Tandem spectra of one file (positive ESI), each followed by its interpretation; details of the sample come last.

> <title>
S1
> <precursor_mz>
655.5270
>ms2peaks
{109.102, 7} = C8H13+
{121.102, 10} = C9H13+
{149.106, 6}
{149.133, 11} = C11H17+
{151.111, 6} = C10H15O+
{163.148, 8} = C12H19+
{179.177, 6}
{195.138, 9} = C12H19O2+
{209.154, 6} = C13H21O2+
{213.169, 6}
{215.180, 9} = C16H23+
{221.154, 20} = C14H21O2+
{243.211, 6} = C18H27+
{244.219, 7}
{261.188, 9}
{263.234, 10}
{281.247, 6} = C18H33O2+
{299.257, 7} = C18H35O3+
{308.259, 7}
{309.258, 6} = C23H33+
{339.267, 17} = C24H35O+
{355.263, 28} = C24H35O2+
{356.265, 7}
{357.279, 100} = C24H37O2+
{358.282, 31}
{359.285, 6}
{637.520, 9} = C42H69O4+ loss of H2O
{638.517, 8}
$$$$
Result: Tentatively CCCCCC=CCC=CCCCCCCCC(=O)OC1CCC2(C)C(CCC3C2CC(O)C2(C)C(C(C)CCC(=O)O)CCC32)C1 or a related isomer (C42H70O5, [M+H]+). Confidence 0.51. It comes off at 765 s.

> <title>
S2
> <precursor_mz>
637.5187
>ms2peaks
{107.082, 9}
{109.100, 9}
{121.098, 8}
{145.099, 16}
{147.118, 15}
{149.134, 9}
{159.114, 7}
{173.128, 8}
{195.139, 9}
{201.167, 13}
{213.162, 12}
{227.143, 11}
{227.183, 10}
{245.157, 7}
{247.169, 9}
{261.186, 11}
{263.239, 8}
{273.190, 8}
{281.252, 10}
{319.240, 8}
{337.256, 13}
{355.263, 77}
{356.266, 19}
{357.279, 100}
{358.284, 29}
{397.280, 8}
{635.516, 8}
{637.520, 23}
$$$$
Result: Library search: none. Formula: undetermined. By mass alone: 149.134 C11H17+. It comes off at 770 s.

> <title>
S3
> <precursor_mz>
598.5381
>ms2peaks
{109.099, 8}
{111.117, 5} = C8H15+
{123.117, 4} = C9H15+
{137.092, 4}
{141.127, 17} = C9H17O+
{149.130, 3}
{163.146, 5}
{175.156, 3}
{235.240, 5}
{245.224, 4}
{253.250, 12}
{254.254, 4}
{263.236, 5} = C18H31O+
{264.237, 4}
{281.246, 20} = C18H33O2+
{282.255, 3}
{297.244, 4}
{297.277, 5} = C19H37O2+
{299.258, 100} = C18H35O3+
{300.260, 24}
{301.264, 9}
{321.241, 5} = C20H33O3+
{370.310, 3}
{396.348, 8} = C24H46NO3+
{554.434, 3}
{596.383, 3}
$$$$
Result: Ion formula probably C36H72NO5+. It comes off at 780 s.

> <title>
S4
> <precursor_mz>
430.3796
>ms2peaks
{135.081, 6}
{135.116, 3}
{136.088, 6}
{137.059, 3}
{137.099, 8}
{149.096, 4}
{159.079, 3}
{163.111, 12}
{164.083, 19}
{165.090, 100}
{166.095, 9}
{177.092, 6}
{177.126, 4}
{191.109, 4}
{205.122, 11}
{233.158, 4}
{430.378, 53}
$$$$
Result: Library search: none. Tentative formulas, best first: C27H48N3O+, score 0.13. It comes off at 787 s.

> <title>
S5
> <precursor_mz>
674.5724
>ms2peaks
{132.100, 10}
{135.115, 6}
{141.091, 10} = C8H13O2+
{149.132, 10} = C11H17+
{181.124, 5}
{201.164, 8} = C15H21+
{209.160, 5}
{215.180, 8} = C16H23+
{221.154, 9} = C14H21O2+
{243.219, 10}
{247.170, 8} = C16H23O2+
{275.199, 7} = C18H27O2+
{315.228, 6}
{339.265, 16}
{357.280, 100} = C24H37O2+
{358.281, 32}
{631.403, 5}
{674.568, 6} = C42H76NO5+ (precursor)
$$$$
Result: C42H76NO5+; most likely C42H72O5 as [M+NH4]+. No structure assigned. Likely class: Steroids and steroid derivatives. Confidence 0.73. It comes off at 809 s.
Ranked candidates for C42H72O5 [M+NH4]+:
- 11% CCCCCCCCC=CCCCCCCCC(=O)OC1CCC2(C)C(C1)CC(O)C1C2CCC2(C)C(C(C)CCC(=O)O)CCC12 (in silico)
- 8% CCCCCCCCC=CCCCCCCCC(=O)OC1CC2CC(O)CCC2(C)C2CCC3(C)C(C(C)CCC(=O)O)CCC3C12
- 81% something else

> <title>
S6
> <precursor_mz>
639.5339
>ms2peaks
{107.085, 8} = C8H11+
{147.116, 13} = C11H15+
{161.131, 5}
{187.148, 5} = C14H19+
{189.158, 8}
{195.139, 13} = C12H19O2+
{201.166, 11}
{207.136, 13}
{209.155, 6} = C13H21O2+
{215.179, 14} = C16H23+
{216.185, 11}
{221.155, 8} = C14H21O2+
{227.180, 7} = C17H23+
{248.173, 5}
{249.178, 5}
{261.194, 9}
{263.202, 7} = C17H27O2+
{275.198, 5}
{284.269, 6}
{337.242, 7}
{339.273, 6}
{340.278, 8}
{355.258, 18}
{356.267, 5}
{357.279, 100} = C24H37O2+
{358.284, 21}
{359.283, 5}
{639.527, 6}
$$$$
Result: Ion formula probably C42H71O4+. Confidence 0.59. It comes off at 811 s.

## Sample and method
Species: Homo sapiens
Acquired on: maXis
Study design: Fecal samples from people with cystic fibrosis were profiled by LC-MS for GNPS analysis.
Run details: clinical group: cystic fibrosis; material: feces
Title: CF Fecal study
Keywords: cystic fibrosis, fecal
